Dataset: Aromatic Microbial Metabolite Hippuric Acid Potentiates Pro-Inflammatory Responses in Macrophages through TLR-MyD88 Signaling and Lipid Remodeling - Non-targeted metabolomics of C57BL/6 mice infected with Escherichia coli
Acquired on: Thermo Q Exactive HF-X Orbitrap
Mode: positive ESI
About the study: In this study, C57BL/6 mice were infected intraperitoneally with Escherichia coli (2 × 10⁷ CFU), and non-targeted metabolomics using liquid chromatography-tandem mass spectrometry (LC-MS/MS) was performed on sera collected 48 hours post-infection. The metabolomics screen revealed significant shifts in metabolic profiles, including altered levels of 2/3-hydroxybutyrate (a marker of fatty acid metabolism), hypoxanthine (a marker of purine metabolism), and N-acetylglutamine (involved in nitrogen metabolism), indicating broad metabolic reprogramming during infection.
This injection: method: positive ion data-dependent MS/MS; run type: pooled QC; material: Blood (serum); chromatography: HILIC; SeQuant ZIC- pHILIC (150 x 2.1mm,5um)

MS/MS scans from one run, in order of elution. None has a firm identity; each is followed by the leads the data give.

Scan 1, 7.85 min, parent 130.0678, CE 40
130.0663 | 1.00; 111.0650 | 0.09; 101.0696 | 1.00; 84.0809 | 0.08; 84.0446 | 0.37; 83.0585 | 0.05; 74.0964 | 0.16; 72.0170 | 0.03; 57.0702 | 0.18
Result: Low-mass fragments fit 84.0809 C5H10N+, 57.0702 C4H9+. The spectrum may be mixed.

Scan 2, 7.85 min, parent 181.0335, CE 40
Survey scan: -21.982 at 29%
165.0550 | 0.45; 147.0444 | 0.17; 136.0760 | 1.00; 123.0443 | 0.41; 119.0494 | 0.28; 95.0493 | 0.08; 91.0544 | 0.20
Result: Low-mass fragments fit 123.0443 C7H7O2+, 95.0493 C6H7O+, 91.0544 C7H7+. Possible markers: 91.0544 (benzyl or tropylium).

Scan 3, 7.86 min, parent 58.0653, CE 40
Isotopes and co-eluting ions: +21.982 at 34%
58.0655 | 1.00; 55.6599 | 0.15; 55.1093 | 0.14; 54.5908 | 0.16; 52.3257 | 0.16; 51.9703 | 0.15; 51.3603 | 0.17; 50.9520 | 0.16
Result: The ion is C3H8N+. May be an in-source fragment.

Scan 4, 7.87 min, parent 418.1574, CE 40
418.1576 | 0.60 C15H24N5O9+ precursor; 400.1479 | 0.07 C15H22N5O8+ loss of H2O; 286.1150 | 1.00 C10H16N5O5+; 268.1046 | 0.10 C10H14N5O4+; 204.0891 | 0.06 C9H10N5O+; 196.0834 | 0.18 C7H10N5O2+; 168.0884 | 0.07 C6H10N5O+; 154.0727 | 0.92 C5H8N5O+; 136.0622 | 0.10 C5H6N5+; 126.0777 | 0.27
Result: C15H24N5O9+; most likely C15H23N5O9 as [M+H]+. No structure assigned.

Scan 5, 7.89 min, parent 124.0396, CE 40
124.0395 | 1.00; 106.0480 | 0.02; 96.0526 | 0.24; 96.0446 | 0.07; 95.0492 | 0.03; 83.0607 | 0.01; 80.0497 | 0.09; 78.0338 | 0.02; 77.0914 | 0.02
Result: Tentative composition C6H6NO2+. The spectrum may be mixed.

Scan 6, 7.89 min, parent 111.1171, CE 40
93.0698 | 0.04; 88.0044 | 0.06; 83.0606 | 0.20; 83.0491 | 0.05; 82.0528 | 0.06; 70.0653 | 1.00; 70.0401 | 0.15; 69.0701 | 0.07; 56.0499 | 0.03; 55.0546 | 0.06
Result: Low-mass fragments fit 69.0701 C5H9+, 55.0546 C4H7+. The spectrum may be mixed.

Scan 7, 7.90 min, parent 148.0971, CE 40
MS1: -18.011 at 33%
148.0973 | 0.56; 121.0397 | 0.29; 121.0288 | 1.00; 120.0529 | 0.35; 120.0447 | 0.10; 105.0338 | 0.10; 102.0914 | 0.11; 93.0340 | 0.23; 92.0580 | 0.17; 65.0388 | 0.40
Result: The ion is C6H14NO3+. Much of the strong signal is not assigned to this ion.

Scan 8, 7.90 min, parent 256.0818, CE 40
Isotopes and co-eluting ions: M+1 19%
256.0851 | 0.03 C11H14NO6+ precursor; 239.1496 | 0.06; 211.1166 | 0.02; 133.0865 | 0.02; 133.0500 | 0.07 C5H9O4+; 124.0396 | 1.00 C6H6NO2+; 89.0599 | 0.04; 85.0286 | 0.03; 57.0339 | 0.04 C3H5O+; 55.0183 | 0.02
Result: [M]+ of C11H14NO6, probably ribosylnicotinic acid, O=C([O-])c1ccc[n+](C2OC(CO)C(O)C2O)c1. Class: Organooxygen compounds.
Candidates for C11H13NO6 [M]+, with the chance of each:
  ribosylnicotinic acid, O=C([O-])c1ccc[n+](C2OC(CO)C(O)C2O)c1: 82%
  other: 18%

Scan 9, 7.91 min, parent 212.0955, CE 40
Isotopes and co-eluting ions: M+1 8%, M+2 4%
170.0642 | 0.40; 125.0071 | 1.00; 124.0143 | 0.04; 123.0106 | 0.07 C3H7O3S+ loss of C4H11NO; 90.0916 | 0.96 C4H12NO+; 88.0757 | 0.08 C4H10NO+; 86.0962 | 0.04; 72.0810 | 0.65 C4H10N+; 59.0493 | 0.16 C3H7O+; 58.0654 | 0.18 C3H8N+
Result: C7H18NO4S+; most likely C7H17NO4S as [M+H]+. No structure assigned. Class: Organic sulfonic acids and derivatives.
Candidates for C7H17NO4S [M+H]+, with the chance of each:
  C[N+](C)(CCO)CCCS(=O)(=O)[O-]: 34%
  CCN(CCO)CCCS(=O)(=O)O (in silico): 4%
  other: 62%

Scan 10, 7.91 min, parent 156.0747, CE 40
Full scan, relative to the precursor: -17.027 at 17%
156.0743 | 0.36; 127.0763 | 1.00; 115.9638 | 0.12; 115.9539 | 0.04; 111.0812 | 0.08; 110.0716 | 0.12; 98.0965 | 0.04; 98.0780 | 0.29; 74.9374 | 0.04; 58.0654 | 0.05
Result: Low-mass fragments fit 58.0654 C3H8N+.

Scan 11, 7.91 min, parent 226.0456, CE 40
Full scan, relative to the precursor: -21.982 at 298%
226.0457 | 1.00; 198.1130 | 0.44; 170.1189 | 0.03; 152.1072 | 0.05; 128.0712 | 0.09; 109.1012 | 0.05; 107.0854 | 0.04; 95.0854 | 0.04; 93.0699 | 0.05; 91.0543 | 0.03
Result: Low-mass fragments fit 91.0543 C7H7+.

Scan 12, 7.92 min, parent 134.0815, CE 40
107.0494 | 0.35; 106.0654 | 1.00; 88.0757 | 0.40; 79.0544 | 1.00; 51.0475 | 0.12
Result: C5H12NO3+; most likely C5H11NO3 as [M+H]+. No structure assigned. The spectrum may be mixed.

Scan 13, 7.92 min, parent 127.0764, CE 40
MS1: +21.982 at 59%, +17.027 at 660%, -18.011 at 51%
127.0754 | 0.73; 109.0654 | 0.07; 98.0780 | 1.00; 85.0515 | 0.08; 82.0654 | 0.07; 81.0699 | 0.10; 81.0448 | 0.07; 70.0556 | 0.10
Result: Low-mass fragments fit 109.0654 C7H9O+, 81.0699 C6H9+.

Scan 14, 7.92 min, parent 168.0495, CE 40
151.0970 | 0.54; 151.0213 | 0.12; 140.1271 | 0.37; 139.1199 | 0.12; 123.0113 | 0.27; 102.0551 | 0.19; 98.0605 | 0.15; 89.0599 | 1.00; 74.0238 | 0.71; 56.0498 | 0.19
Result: Low-mass fragments fit 102.0551 C4H8NO2+, 98.0605 C5H8NO+, 89.0599 C4H9O2+, 74.0238 C2H4NO2+, 56.0498 C3H6N+. Possible markers: 89.0599 (polyethylene glycol unit). The spectrum may be mixed.

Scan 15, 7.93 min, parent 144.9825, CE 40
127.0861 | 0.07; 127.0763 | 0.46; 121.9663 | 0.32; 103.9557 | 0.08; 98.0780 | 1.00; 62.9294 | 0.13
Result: Likely inorganic or metal-containing ion. This scan alone may not settle the call. The spectrum may be mixed.
